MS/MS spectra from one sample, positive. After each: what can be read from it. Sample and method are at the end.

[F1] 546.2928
over 33%	70.065 [C4H8N+] 233.129 [C13H17N2O2+] 261.124 [C14H17N2O3+]
8 to 33%	116.071 [C5H10NO2+] 376.187 [C19H26N3O5+] 136.076 [C8H10NO+] 143.118 [C7H15N2O+] 72.081 [C4H10N+]
up to 8%	279.134 [C14H19N2O4+] 171.113 [C8H15N2O2+] 268.166 [C13H22N3O3+] 86.097
Which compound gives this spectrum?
Tentatively CC(N)C(=O)NC(C(=O)N1CCCC1C(=O)NC(Cc1ccc(O)cc1)C(=O)N1CCCC1C(=O)O)C(C)C or a related isomer (C27H39N5O7, [M+H]+). Likely class: Polypeptides. (p = 0.58). Retention 4.8 min.
Chance of each structure for C27H39N5O7 [M+H]+: CC(N)C(=O)NC(C(=O)N1CCCC1C(=O)NC(Cc1ccc(O)cc1)C(=O)N1CCCC1C(=O)O)C(C)C (58%); none of these (42%)

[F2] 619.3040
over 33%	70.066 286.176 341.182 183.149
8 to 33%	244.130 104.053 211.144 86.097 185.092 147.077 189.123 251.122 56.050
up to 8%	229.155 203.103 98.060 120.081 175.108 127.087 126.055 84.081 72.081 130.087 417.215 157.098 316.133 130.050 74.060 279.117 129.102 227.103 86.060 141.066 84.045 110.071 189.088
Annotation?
Low-mass fragments fit 147.077 C5H11N2O3+, 98.060 C5H8NO+, 86.097 C5H12N+, 70.066 C4H8N+, 56.050 C3H6N+. Retention 4.8 min.

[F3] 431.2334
over 33%	70.066 [C4H8N+] 247.111 [C10H19N2O3S+]
8 to 33%	86.097 [C5H12N+] 169.097 [C8H13N2O2+] 157.134 [C8H17N2O+] 141.102 [C7H13N2O+] 318.148 [C13H24N3O4S+] 183.149 [C10H19N2O+]
up to 8%	211.144 [C11H19N2O2+] 150.059 [C5H12NO2S+] 431.234 [C19H35N4O5S+ (precursor)] 229.155 221.096 72.081 282.182 185.129
What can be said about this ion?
Likely formula C19H34N4O5S ([M+H]+, ion C19H35N4O5S+). Likely class: Polypeptides. (p = 0.80). Retention 4.7 min.

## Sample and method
Source given for the study: 818|Bacteroides thetaiotaomicron
Instrument: Q Exactive
Preparation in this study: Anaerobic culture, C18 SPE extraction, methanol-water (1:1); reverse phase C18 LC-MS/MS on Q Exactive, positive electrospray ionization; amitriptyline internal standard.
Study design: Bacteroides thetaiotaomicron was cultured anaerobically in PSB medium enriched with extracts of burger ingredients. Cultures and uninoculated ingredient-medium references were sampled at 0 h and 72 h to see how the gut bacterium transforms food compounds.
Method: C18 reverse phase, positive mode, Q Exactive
Medium: PSB
Extract: C18 SPE, methanol-water (1:1)
Treatment: Buns extract
Time: 72 h
Study: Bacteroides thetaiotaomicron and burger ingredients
